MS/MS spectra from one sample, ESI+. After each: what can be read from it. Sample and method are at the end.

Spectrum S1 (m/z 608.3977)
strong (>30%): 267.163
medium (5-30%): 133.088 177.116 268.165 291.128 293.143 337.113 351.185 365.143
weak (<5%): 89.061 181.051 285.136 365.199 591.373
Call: Candidate ion formulas, none certain: C37H54NO6+ 0.17. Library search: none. RT 205 s.

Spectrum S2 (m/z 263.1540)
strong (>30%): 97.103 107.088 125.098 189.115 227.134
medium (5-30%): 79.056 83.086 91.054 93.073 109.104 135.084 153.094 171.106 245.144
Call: Mass differences fit H2O to 245.144, 2 H2O to 227.134. Low-mass fragments fit 125.098 C8H13O+, 107.088 C8H11+, 97.103 C7H13+, 83.086 C6H11+, 79.056 C6H7+. No confident formula. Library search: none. RT 205 s.

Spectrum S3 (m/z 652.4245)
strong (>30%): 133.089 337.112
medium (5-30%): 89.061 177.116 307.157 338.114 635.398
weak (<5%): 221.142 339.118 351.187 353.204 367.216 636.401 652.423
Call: Mass differences fit NH3 to 635.398. Low-mass fragments fit 89.061 C4H9O2+. No confident formula. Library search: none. RT 207 s.

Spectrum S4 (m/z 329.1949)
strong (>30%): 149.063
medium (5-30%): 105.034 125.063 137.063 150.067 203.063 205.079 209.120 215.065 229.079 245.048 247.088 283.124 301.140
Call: Ion formula probably C17H29O6+. This ion alone may not settle the call. Much of the strong signal is not assigned to this ion. RT 208 s.

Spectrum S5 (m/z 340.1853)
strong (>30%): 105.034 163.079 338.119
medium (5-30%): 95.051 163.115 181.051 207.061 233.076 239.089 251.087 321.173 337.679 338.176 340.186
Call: Ion formula probably C19H27NNaO3+. This ion alone may not settle the call. Much of the strong signal is not assigned to this ion. RT 208 s.

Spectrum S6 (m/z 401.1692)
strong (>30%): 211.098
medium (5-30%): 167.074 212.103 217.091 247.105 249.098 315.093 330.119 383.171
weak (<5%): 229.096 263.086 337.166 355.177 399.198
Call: Candidate ion formulas, none certain: C21H25N2O6+ 0.11. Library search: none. RT 211 s.

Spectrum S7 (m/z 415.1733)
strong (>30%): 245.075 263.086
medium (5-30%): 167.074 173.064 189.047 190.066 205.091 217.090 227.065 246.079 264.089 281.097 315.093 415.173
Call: Candidate ion formulas, none certain: C19H31N2O4S2+ 0.08. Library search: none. RT 211 s.

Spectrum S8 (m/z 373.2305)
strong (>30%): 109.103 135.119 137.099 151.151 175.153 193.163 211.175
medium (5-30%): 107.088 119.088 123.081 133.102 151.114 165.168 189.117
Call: Mass differences fit C6H10O5 to 211.175. Low-mass fragments fit 135.119 C10H15+, 109.103 C8H13+. No confident formula. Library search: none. RT 214 s.

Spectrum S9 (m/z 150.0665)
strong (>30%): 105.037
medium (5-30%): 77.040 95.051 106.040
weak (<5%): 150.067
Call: Ion C7H8N3O+, likely [M+H]+ of C7H7N3O; structure open. Much of the strong signal is not assigned to this ion. RT 222 s.

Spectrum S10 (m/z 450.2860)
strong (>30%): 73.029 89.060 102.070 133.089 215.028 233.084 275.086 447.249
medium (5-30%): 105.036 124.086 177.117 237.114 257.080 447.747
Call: Low-mass fragments fit 89.060 C4H9O2+, 73.029 C3H5O2+. No confident formula. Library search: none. RT 228 s.

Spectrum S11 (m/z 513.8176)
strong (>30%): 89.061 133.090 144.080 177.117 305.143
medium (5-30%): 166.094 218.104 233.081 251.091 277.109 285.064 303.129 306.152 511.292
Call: Low-mass fragments fit 89.061 C4H9O2+. No confident formula. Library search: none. RT 234 s.

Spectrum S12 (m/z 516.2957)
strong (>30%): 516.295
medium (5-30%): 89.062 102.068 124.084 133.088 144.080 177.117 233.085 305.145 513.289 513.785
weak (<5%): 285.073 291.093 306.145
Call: [M+H]+ of C26H45NO7S; a weak lead is Taurocholic acid, CC(CCC(=O)NCCS(=O)(=O)O)C1CCC2C3C(O)CC4CC(O)CCC4(C)C3CC(O)C12C or something close to it. A better scan would help confirm this. (p = 0.50). RT 236 s.
Annotated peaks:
  144.080: C10H10N+
  233.085: C10H17O4S+
  291.093: C12H19O6S+
  305.145: C14H25O5S+
  516.295: C26H46NO7S+ precursor

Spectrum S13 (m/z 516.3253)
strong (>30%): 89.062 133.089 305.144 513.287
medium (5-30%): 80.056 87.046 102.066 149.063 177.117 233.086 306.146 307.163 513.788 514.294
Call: Low-mass fragments fit 89.062 C4H9O2+, 87.046 C4H7O2+. No confident formula. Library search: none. RT 237 s.

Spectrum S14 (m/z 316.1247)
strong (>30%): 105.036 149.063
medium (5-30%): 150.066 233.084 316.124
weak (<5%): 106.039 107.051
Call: Ion formula probably C18H19O5+. What was isolated is the M+1 isotope of that ion. RT 238 s.

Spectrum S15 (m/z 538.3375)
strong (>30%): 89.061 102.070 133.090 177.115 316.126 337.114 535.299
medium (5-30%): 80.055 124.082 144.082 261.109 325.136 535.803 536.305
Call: Low-mass fragments fit 89.061 C4H9O2+. No confident formula. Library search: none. RT 239 s.

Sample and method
Species: Homo sapiens
Mass spectrometer: maXis
Preparation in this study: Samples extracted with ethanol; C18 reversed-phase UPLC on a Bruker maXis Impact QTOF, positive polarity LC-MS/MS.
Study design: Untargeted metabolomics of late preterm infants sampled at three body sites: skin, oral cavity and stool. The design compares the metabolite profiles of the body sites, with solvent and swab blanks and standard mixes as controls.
Material: skin swab
Clinical group: healthy late preterm infant
Method: C18 RP-UPLC maXis Impact positive mode
Repository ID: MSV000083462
